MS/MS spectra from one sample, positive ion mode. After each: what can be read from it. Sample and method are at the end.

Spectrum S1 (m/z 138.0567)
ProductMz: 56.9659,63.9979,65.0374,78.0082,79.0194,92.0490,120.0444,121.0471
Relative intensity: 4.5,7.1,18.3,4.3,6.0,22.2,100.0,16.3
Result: Best ion formula, uncertain: C7H8NO2+. Another ion of the same compound would help confirm this. (p = 0.72). Retention 2.2 min.
Fragment ions: 120.0444 = C7H6NO+ (H2O lost); 92.0490 = C6H6N+ (CH2O2 lost); 65.0374 = C5H5+ (C2H3NO2 lost)

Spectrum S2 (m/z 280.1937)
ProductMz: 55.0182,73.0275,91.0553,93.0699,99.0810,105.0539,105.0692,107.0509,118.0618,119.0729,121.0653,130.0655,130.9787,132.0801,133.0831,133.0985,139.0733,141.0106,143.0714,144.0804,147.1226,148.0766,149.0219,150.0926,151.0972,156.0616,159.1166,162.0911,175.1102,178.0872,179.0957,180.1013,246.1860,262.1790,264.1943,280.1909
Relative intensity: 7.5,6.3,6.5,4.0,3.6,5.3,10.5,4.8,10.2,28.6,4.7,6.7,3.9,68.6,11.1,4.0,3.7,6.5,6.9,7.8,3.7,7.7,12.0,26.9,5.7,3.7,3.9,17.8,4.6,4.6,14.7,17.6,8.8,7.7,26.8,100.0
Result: Ion C16H26NO3+, likely [M+H]+ of C16H25NO3; structure open. (p = 0.85). Retention 2.2 min.
Fragment ions: 280.1909 = C16H26NO3+ precursor; 262.1790 = C16H24NO2+ (H2O lost); 180.1013 = C10H14NO2+; 175.1102 = C12H15O+; 162.0911 = C10H12NO+; 159.1166 = C12H15+; 144.0804 = C10H10N+; 132.0801 = C9H10N+; 130.0655 = C9H8N+; 121.0653 = C8H9O+; 119.0729 = C8H9N+•; 105.0692 = C8H9+; 105.0539 = C4H9O3+; 99.0810 = C6H11O+; 93.0699 = C7H9+; 73.0275 = C3H5O2+; 55.0182 = C3H3O+

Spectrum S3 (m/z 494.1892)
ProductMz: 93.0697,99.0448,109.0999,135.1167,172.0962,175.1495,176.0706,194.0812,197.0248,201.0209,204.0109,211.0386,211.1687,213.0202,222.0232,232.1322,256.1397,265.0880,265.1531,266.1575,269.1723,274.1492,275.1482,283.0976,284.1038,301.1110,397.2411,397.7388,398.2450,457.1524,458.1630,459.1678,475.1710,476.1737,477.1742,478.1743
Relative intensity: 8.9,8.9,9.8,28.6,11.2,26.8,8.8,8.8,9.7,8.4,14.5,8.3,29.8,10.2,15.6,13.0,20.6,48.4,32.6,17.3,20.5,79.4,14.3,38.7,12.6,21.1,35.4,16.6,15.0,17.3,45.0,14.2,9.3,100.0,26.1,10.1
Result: Mass differences fit H2O to 476.1737, 2 H2O to 458.1630. By mass alone: 135.1167 C10H15+, 99.0448 C5H7O2+, 93.0697 C7H9+. Formula: undetermined. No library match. Retention 2.1 min.

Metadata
Species: Stachybotrys
MS platform: Xevo G2 Q-Tof
Study design: Saprobic Stachybotrys fungi isolated from semi-arid regions of Brazil were cultured with different additives, likely to induce spirolactam/spirolactone metabolites. Each treatment has a matching blank (medium) sample.
This injection: treatment: SAHA (HDAC inhibitor)
Study: Stachybotrys at
Tags: spirolactans
